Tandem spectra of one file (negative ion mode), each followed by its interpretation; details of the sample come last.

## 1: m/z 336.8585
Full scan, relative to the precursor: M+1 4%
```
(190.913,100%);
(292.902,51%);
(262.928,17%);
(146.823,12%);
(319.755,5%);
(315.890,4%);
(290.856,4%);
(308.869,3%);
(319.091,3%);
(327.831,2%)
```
Reads as inorganic or metal-containing ion. Confidence 0.80. Eluted at 105.5 min. CE 35.

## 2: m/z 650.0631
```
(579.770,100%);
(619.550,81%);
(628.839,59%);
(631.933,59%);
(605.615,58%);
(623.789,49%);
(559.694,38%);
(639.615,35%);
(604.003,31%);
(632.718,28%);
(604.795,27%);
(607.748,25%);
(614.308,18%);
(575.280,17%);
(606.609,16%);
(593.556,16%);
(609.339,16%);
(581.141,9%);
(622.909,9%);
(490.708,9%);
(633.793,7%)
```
Reads as inorganic or metal-containing ion. Confidence 0.65. The spectrum may be mixed. Eluted at 105.5 min. CE 35.

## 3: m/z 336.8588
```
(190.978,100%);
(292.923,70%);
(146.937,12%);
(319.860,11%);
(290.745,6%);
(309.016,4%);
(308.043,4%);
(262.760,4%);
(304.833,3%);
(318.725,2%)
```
Reads as inorganic or metal-containing ion. Confidence 0.65. Eluted at 105.7 min. CE 35.

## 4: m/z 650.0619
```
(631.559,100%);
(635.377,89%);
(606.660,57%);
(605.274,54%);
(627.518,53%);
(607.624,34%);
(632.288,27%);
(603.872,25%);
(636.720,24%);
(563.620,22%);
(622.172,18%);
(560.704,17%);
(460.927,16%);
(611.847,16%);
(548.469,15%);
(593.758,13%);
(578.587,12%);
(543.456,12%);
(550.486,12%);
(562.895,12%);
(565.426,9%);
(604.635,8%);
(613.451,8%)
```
Reads as inorganic or metal-containing ion. Confidence 0.65. The spectrum may be mixed. Eluted at 105.7 min. CE 35.

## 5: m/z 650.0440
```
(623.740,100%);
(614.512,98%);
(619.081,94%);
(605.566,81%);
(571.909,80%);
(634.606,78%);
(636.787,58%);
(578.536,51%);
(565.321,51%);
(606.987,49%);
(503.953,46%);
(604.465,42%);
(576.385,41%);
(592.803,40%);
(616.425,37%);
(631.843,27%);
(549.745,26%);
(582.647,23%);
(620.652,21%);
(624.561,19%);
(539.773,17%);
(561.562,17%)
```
Reads as inorganic or metal-containing ion. Confidence 0.65. The spectrum may be mixed. Eluted at 105.7 min. CE 35.

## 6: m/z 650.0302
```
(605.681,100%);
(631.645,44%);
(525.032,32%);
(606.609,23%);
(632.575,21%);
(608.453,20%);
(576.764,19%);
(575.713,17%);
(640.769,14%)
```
Reads as inorganic or metal-containing ion. Confidence 0.65. Eluted at 106.1 min. CE 35.

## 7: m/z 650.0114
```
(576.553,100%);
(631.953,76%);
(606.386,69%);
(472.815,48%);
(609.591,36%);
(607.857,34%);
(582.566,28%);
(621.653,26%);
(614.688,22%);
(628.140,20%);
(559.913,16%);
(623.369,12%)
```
Reads as inorganic or metal-containing ion. Confidence 0.65. Eluted at 106.3 min. CE 35.

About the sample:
Listed for the study as a whole: Petroselinum crispum, blank sample
MS platform: LTQ-FT (Thermo Fisher Scientific)
Sample metadata: tissue: shoot; cultivar: Paramount; organism: Petroselinum crispum; treatment: greenhouse grown, 34S labeled
Title: LC-MS analysis of parsley
Repository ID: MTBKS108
